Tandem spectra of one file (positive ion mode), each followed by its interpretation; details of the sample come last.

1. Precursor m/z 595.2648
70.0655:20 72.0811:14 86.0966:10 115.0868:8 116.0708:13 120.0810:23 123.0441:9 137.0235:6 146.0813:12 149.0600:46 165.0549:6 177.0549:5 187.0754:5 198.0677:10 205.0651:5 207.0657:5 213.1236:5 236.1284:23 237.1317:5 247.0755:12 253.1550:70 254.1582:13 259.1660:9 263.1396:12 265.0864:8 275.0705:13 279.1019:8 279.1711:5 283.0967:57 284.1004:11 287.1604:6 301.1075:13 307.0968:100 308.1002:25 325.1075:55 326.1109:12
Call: Formula candidates: C32H39N2O9+ (score 0.11, explains 96%). Fragments with one fitting formula: 146.0813 C6H12NO3+, 123.0441 C7H7O2+, 120.0810 C8H10N+, 116.0708 C5H10NO2+, 115.0868 C5H11N2O+, 86.0966 C5H12N+, 72.0811 C4H10N+, 70.0655 C4H8N+. Possible markers: 120.0810 (phenylalanine immonium), 70.0655 (proline immonium). Retention 2.9 min.

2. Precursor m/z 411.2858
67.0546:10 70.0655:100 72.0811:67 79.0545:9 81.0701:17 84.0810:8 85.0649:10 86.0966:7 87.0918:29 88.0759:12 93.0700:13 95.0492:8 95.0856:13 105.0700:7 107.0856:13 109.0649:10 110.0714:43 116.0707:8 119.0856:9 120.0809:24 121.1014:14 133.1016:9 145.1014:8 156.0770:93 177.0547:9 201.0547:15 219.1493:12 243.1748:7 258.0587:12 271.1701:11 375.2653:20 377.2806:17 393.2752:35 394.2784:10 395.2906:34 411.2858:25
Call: Ion C22H39N2O5+, likely [M+H]+ of C22H38N2O5; structure open. This scan alone may not settle the call. (p = 0.76). Retention 2.9 min.
Peak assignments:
- 67.0546: C5H7+
- 70.0655: C4H8N+
- 72.0811: C4H10N+
- 79.0545: C6H7+
- 81.0701: C6H9+
- 84.0810: C5H10N+
- 85.0649: C5H9O+
- 86.0966: C5H12N+
- 87.0918: C4H11N2+
- 88.0759: C4H10NO+
- 93.0700: C7H9+
- 95.0492: C6H7O+
- 95.0856: C7H11+
- 105.0700: C8H9+
- 107.0856: C8H11+
- 109.0649: C7H9O+
- 116.0707: C5H10NO2+
- 119.0856: C9H11+
- 120.0809: C8H10N+
- 133.1016: C10H13+
- 145.1014: C11H13+
- 177.0547: C10H9O3+
- 201.0547: C12H9O3+
- 219.1493: C13H19N2O+
- 375.2653: C22H35N2O3+ loss of 2 H2O
- 393.2752: C22H37N2O4+ loss of H2O
- 411.2858: precursor

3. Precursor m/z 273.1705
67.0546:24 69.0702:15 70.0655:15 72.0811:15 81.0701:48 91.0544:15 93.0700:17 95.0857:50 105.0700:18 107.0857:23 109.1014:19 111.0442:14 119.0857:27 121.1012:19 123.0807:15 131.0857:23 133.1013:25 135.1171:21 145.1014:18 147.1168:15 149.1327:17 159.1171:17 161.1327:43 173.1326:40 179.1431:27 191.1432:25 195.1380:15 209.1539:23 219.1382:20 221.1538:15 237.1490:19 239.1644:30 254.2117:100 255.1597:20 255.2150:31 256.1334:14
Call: Losses from the precursor: H2O to 255.1597, 2 H2O to 237.1490, 3 H2O to 219.1382, CH2O2 + H2O to 209.1539. Fragments with one fitting formula: 149.1327 C11H17+, 135.1171 C10H15+, 123.0807 C8H11O+, 111.0442 C6H7O2+, 109.1014 C8H13+, 107.0857 C8H11+, 95.0857 C7H11+, 93.0700 C7H9+, 81.0701 C6H9+, 72.0811 C4H10N+, 70.0655 C4H8N+, 69.0702 C5H9+, 67.0546 C5H7+. Retention 2.9 min.

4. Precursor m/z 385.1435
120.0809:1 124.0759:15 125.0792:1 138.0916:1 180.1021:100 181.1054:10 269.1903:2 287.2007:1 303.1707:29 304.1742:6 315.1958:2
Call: Formula candidates: C17H25N2O6S+ (score 0.15, explains 67%). Fragments with one fitting formula: 124.0759 C7H10NO+. Retention 2.8 min.

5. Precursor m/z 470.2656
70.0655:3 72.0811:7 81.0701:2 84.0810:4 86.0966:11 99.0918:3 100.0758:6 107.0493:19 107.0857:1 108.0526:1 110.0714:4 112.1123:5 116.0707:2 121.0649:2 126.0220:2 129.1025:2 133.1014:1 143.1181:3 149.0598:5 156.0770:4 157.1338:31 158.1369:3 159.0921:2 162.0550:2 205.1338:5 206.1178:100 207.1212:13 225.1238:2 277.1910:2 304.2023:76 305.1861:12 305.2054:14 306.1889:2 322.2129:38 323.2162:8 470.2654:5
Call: Ion formula probably C26H36N3O5+. (p = 0.57). Retention 2.9 min.
Structure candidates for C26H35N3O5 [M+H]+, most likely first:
- O=CNCCCCN(CCCNC(=O)CCc1ccc(O)cc1)C(=O)CCc1ccc(O)cc1 (in silico), p=0.13
- none of these, p=0.87
Peak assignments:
- 72.0811: C4H10N+
- 86.0966: C5H12N+
- 100.0758: C5H10NO+
- 107.0493: C7H7O+
- 112.1123: C7H14N+
- 149.0598: C9H9O2+
- 157.1338: C8H17N2O+
- 205.1338: C12H17N2O+
- 206.1178: C12H16NO2+
- 304.2023: C17H26N3O2+
- 305.1861: C17H25N2O3+
- 322.2129: C17H28N3O3+
- 470.2654: precursor

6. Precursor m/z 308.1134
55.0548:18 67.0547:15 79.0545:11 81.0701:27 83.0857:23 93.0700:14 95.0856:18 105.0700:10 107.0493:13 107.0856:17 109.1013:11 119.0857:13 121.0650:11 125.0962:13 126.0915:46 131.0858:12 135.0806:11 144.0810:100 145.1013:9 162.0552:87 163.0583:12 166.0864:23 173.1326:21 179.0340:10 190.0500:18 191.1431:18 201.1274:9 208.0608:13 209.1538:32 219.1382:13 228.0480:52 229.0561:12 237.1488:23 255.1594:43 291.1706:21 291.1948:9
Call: Losses from the precursor: C6H10O4 to 162.0552. Fragments with one fitting formula: 145.1013 C11H13+, 144.0810 C10H10N+, 135.0806 C9H11O+, 131.0858 C10H11+, 126.0915 C7H12NO+, 125.0962 C8H13O+, 121.0650 C8H9O+, 119.0857 C9H11+, 109.1013 C8H13+, 107.0856 C8H11+, 107.0493 C7H7O+, 105.0700 C8H9+, 95.0856 C7H11+, 93.0700 C7H9+, 83.0857 C6H11+, 81.0701 C6H9+, 79.0545 C6H7+, 67.0547 C5H7+. Retention 2.9 min.

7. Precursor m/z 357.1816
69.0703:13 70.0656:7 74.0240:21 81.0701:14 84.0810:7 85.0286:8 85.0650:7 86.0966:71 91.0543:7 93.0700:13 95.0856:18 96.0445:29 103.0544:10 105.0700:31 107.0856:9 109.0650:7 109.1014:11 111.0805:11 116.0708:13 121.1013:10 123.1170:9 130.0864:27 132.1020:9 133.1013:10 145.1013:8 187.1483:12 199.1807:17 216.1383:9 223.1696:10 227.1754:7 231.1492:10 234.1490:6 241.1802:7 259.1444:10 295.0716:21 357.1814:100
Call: Formula candidates: C20H25N2O4+ (score 0.44, explains 94%). Fragments with one fitting formula: 145.1013 C11H13+, 133.1013 C10H13+, 132.1020 C6H14NO2+, 130.0864 C6H12NO2+, 123.1170 C9H15+, 116.0708 C5H10NO2+, 111.0805 C7H11O+, 109.1014 C8H13+, 109.0650 C7H9O+, 107.0856 C8H11+, 105.0700 C8H9+, 103.0544 C8H7+, 96.0445 C5H6NO+, 95.0856 C7H11+, 93.0700 C7H9+, 91.0543 C7H7+, 86.0966 C5H12N+, 85.0650 C5H9O+, 85.0286 C4H5O2+, 84.0810 C5H10N+, 81.0701 C6H9+, 74.0240 C2H4NO2+, 70.0656 C4H8N+, 69.0703 C5H9+. Possible markers: 86.0966 (leucine or isoleucine immonium). Retention 2.8 min.

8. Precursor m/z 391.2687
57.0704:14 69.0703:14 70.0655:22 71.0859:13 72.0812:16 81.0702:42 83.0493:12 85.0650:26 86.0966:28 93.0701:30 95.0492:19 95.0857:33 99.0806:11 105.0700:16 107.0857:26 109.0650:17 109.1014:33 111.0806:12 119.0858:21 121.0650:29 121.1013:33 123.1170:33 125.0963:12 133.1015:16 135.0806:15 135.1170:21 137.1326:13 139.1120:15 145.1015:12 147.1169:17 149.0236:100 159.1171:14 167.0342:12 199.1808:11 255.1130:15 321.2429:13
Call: Fragments with one fitting formula: 159.1171 C12H15+, 147.1169 C11H15+, 145.1015 C11H13+, 139.1120 C9H15O+, 137.1326 C10H17+, 135.1170 C10H15+, 135.0806 C9H11O+, 133.1015 C10H13+, 125.0963 C8H13O+, 123.1170 C9H15+, 121.0650 C8H9O+, 119.0858 C9H11+, 111.0806 C7H11O+, 109.1014 C8H13+, 109.0650 C7H9O+, 107.0857 C8H11+, 105.0700 C8H9+, 99.0806 C6H11O+, 95.0857 C7H11+, 95.0492 C6H7O+, 93.0701 C7H9+, 86.0966 C5H12N+, 85.0650 C5H9O+, 83.0493 C5H7O+, 81.0702 C6H9+, 72.0812 C4H10N+, 71.0859 C5H11+, 70.0655 C4H8N+, 69.0703 C5H9+, 57.0704 C4H9+. Possible markers: 86.0966 (leucine or isoleucine immonium), 70.0655 (proline immonium). Retention 2.8 min.

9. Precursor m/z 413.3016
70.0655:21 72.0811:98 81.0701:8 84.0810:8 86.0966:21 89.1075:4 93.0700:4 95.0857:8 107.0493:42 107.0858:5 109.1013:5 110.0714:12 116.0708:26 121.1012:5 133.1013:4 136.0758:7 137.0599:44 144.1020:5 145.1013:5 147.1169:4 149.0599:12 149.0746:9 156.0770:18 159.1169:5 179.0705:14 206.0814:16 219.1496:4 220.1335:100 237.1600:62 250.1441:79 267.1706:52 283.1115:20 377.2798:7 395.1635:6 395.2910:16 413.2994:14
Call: Ion formula probably C22H41N2O5+. (p = 0.53). Retention 2.9 min.
Peak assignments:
- 70.0655: C4H8N+
- 72.0811: C4H10N+
- 81.0701: C6H9+
- 84.0810: C5H10N+
- 86.0966: C5H12N+
- 93.0700: C7H9+
- 95.0857: C7H11+
- 107.0493: C7H7O+
- 107.0858: C8H11+
- 109.1013: C8H13+
- 116.0708: C5H10NO2+
- 133.1013: C10H13+
- 136.0758: C8H10NO+
- 137.0599: C8H9O2+
- 144.1020: C7H14NO2+
- 145.1013: C11H13+
- 147.1169: C11H15+
- 149.0599: C9H9O2+
- 159.1169: C12H15+
- 179.0705: C10H11O3+
- 206.0814: C11H12NO3+
- 219.1496: C13H19N2O+
- 220.1335: C13H18NO2+
- 237.1600: C13H21N2O2+
- 267.1706: C14H23N2O3+
- 377.2798: C22H37N2O3+ loss of 2 H2O
- 395.2910: C22H39N2O4+ loss of H2O
- 413.2994: precursor

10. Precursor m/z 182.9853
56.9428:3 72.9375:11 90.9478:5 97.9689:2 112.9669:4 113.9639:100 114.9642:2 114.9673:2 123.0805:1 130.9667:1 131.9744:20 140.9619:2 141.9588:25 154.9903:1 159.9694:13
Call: Likely inorganic or metal-containing ion. (p = 0.80). Retention 2.9 min.

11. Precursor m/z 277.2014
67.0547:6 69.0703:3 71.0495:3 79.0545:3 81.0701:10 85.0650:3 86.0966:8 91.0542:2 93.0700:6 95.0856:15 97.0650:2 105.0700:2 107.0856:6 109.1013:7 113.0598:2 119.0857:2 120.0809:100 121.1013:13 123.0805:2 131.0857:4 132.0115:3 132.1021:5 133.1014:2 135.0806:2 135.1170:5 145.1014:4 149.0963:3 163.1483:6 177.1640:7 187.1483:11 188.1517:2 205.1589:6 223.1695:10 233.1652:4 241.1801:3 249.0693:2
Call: Losses from the precursor: 3 H2O to 223.1695. Fragments with one fitting formula: 120.0809 C8H10N+, 86.0966 C5H12N+, 67.0547 C5H7+. Possible markers: 120.0809 (phenylalanine immonium). Retention 2.9 min.

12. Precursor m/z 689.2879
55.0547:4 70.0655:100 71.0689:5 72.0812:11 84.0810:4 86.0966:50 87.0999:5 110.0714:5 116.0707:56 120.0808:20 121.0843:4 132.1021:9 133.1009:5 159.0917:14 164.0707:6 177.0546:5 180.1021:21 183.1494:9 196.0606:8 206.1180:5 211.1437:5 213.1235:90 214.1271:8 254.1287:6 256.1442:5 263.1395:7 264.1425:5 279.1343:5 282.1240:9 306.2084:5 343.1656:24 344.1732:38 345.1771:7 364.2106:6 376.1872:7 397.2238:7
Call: Formula candidates: C29H45N4O15+ (score 0.10, explains 97%). Fragments with one fitting formula: 159.0917 C10H11N2+, 132.1021 C6H14NO2+, 120.0808 C8H10N+, 116.0707 C5H10NO2+, 86.0966 C5H12N+, 72.0812 C4H10N+, 70.0655 C4H8N+. Possible markers: 120.0808 (phenylalanine immonium), 86.0966 (leucine or isoleucine immonium), 70.0655 (proline immonium). Retention 2.9 min.

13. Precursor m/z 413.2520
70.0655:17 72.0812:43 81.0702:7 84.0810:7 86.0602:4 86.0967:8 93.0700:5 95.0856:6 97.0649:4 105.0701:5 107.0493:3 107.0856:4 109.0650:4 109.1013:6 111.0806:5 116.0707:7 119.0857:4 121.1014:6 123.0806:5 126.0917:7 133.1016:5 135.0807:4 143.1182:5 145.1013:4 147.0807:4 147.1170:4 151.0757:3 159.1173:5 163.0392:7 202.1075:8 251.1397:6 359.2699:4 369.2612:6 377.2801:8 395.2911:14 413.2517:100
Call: Losses from the precursor: CO2 to 369.2612. Fragments with one fitting formula: 159.1173 C12H15+, 151.0757 C9H11O2+, 147.1170 C11H15+, 145.1013 C11H13+, 143.1182 C7H15N2O+, 135.0807 C9H11O+, 133.1016 C10H13+, 126.0917 C7H12NO+, 123.0806 C8H11O+, 119.0857 C9H11+, 116.0707 C5H10NO2+, 111.0806 C7H11O+, 109.1013 C8H13+, 109.0650 C7H9O+, 107.0856 C8H11+, 107.0493 C7H7O+, 105.0701 C8H9+, 97.0649 C6H9O+, 95.0856 C7H11+, 93.0700 C7H9+, 86.0967 C5H12N+, 86.0602 C4H8NO+, 84.0810 C5H10N+, 81.0702 C6H9+, 72.0812 C4H10N+, 70.0655 C4H8N+. Possible markers: 86.0967 (leucine or isoleucine immonium), 84.0810 (lysine or pipecolate immonium), 70.0655 (proline immonium). Retention 2.8 min.

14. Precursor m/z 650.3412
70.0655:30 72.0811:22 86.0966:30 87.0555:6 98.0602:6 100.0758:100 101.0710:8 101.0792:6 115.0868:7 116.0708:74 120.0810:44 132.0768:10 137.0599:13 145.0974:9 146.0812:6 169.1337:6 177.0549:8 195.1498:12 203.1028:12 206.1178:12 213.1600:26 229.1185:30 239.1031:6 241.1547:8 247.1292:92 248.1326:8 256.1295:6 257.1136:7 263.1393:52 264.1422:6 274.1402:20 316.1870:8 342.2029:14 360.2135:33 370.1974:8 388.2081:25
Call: Ion C31H48N5O10+, likely [M+H]+ of C31H47N5O10; structure open. (p = 0.73). Retention 2.8 min.
Peak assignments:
- 70.0655: C4H8N+
- 72.0811: C4H10N+
- 86.0966: C5H12N+
- 87.0555: C3H7N2O+
- 98.0602: C5H8NO+
- 100.0758: C5H10NO+
- 101.0710: C4H9N2O+
- 115.0868: C5H11N2O+
- 116.0708: C5H10NO2+
- 120.0810: C8H10N+
- 132.0768: C4H10N3O2+
- 137.0599: C8H9O2+
- 145.0974: C6H13N2O2+
- 146.0812: C6H12NO3+
- 169.1337: C9H17N2O+
- 177.0549: C10H9O3+
- 195.1498: C11H19N2O+
- 203.1028: C8H15N2O4+
- 206.1178: C12H16NO2+
- 213.1600: C11H21N2O2+
- 229.1185: C10H17N2O4+
- 239.1031: C11H15N2O4+
- 241.1547: C12H21N2O3+
- 247.1292: C10H19N2O5+
- 256.1295: C11H18N3O4+
- 257.1136: C11H17N2O5+
- 263.1393: C14H19N2O3+
- 274.1402: C11H20N3O5+
- 316.1870: C14H26N3O5+
- 342.2029: C16H28N3O5+
- 360.2135: C16H30N3O6+
- 370.1974: C17H28N3O6+
- 388.2081: C17H30N3O7+

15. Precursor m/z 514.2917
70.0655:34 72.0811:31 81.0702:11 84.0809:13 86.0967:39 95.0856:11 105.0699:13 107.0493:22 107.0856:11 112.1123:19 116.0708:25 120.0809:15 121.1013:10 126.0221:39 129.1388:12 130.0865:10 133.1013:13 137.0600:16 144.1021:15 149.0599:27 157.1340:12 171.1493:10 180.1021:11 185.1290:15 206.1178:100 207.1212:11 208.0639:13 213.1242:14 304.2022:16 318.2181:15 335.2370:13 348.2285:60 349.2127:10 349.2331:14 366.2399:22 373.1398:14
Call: Ion formula probably C28H40N3O6+. (p = 0.51). Retention 2.9 min.
Peak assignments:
- 70.0655: C4H8N+
- 72.0811: C4H10N+
- 81.0702: C6H9+
- 84.0809: C5H10N+
- 86.0967: C5H12N+
- 95.0856: C7H11+
- 105.0699: C8H9+
- 107.0493: C7H7O+
- 107.0856: C8H11+
- 112.1123: C7H14N+
- 116.0708: C5H10NO2+
- 120.0809: C8H10N+
- 129.1388: C7H17N2+
- 130.0865: C6H12NO2+
- 133.1013: C10H13+
- 137.0600: C8H9O2+
- 144.1021: C7H14NO2+
- 149.0599: C9H9O2+
- 157.1340: C8H17N2O+
- 171.1493: C9H19N2O+
- 180.1021: C10H14NO2+
- 185.1290: C9H17N2O2+
- 206.1178: C12H16NO2+
- 208.0639: C13H8N2O+•
- 213.1242: C10H17N2O3+
- 304.2022: C17H26N3O2+
- 318.2181: C18H28N3O2+
- 335.2370: C24H31O+
- 348.2285: C19H30N3O3+
- 349.2127: C19H29N2O4+
- 366.2399: C19H32N3O4+
- 373.1398: C19H21N2O6+

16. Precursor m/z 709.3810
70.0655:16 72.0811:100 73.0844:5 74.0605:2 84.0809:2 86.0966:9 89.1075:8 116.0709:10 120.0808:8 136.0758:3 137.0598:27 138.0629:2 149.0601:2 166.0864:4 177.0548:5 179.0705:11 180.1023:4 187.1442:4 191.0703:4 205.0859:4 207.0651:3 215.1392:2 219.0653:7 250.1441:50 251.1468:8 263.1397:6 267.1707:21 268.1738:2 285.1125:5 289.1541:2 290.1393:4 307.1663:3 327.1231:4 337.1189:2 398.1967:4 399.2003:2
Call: Formula candidates: C38H53N4O9+ (score 0.10, explains 93%). Fragments with one fitting formula: 137.0598 C8H9O2+, 120.0808 C8H10N+, 116.0709 C5H10NO2+, 89.1075 C4H13N2+, 86.0966 C5H12N+, 72.0811 C4H10N+, 70.0655 C4H8N+. Possible markers: 70.0655 (proline immonium). Retention 2.9 min.

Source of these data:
Organism: Mus musculus
MS platform: Q Exactive
Study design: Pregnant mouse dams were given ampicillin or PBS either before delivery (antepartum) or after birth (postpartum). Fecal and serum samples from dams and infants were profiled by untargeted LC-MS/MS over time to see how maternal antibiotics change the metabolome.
Material: feces
Method: C18 positive mode DDA Q Exactive
Study: Maternal Infant Mouse Antibiotics
